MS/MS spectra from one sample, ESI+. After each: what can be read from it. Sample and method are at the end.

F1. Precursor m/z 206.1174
++++ (60-100%): m/z 206.1175 [C12H16NO2+ precursor]
++ (5-25%): m/z 96.0808 [C6H10N+],178.1227 [C11H16NO+ (CO lost)]
+ (0-5%): m/z 103.0751 [C5H11O2+],111.0801 [C7H11O+ (C5H5NO lost)],133.0285 [C8H5O2+ (C4H11N lost)],134.0966 [C9H12N+ (C3H4O2 lost)],146.0599 [C9H8NO+ (C3H8O lost)],153.0909 [C9H13O2+ (C3H3N lost)],160.0755 [C10H10NO+ (C2H6O lost)],160.1126 [C11H14N+ (CH2O2 lost)],164.0454,164.0713 [C9H10NO2+ (C3H6 lost)],178.0973,188.0683,188.0827,188.1067 [C12H14NO+ (H2O lost)],188.1426
What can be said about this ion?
Tentative composition C12H16NO2+. Retention 130 s.

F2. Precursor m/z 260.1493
++++ (60-100%): m/z 114.0914 [C6H12NO+],182.1177 [C10H16NO2+ (C2H6O3 lost)],210.1126 [C11H16NO3+ (CH6O2 lost)]
++ (5-25%): m/z 100.0758 [C5H10NO+],129.0547 [C6H9O3+],167.0705 [C9H11O3+ (C3H11NO2 lost)],179.1068 [C11H15O2+ (CH7NO3 lost)],225.1123 [C12H17O4+ (H2O + NH3 lost)],228.1233 [C11H18NO4+ (CH4O lost)],242.1386 [C12H20NO4+ (H2O lost)]
+ (0-5%): m/z 96.0808,101.0598 [C5H9O2+],111.0440,164.1072,192.1020 [C11H14NO2+ (CH8O3 lost)],193.1051,207.1013,243.1430
Identity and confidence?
[M+H]+ of C12H21NO5; a weak lead is 6-(5-carboxypentylamino)-6-oxohexanoic acid, O=C(O)CCCCCNC(=O)CCCCC(=O)O or something close to it. Class: Fatty Acyls. Retention 219 s.
Chance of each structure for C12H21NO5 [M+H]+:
  6-(5-carboxypentylamino)-6-oxohexanoic acid, O=C(O)CCCCCNC(=O)CCCCC(=O)O: 0.33
  other: 0.67

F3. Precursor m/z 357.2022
++++ (60-100%): m/z 114.0915 [C6H12NO+]
+++ (25-60%): m/z 226.1076 [C11H16NO4+],322.0295
++ (5-25%): m/z 96.0811 [C6H10N+],98.0603 [C5H8NO+],100.0758 [C5H10NO+],111.0441 [C6H7O2+],128.0710 [C6H10NO2+],140.0711 [C7H10NO2+],194.1176 [C11H16NO2+],211.9935,242.1378 [C12H20NO4+],293.1042,304.1258,322.1323,340.1440,340.2602,357.2059 [C17H29N2O6+ precursor]
Identity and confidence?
Tentative composition C17H29N2O6+. Retention 233 s.

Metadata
Source given for the study: environmental samples
MS platform: Q Exactive
This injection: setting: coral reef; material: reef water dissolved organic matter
Dataset: Moorea2021 Diel PearlJam Recharge
Tags: Coral reefs, DOM
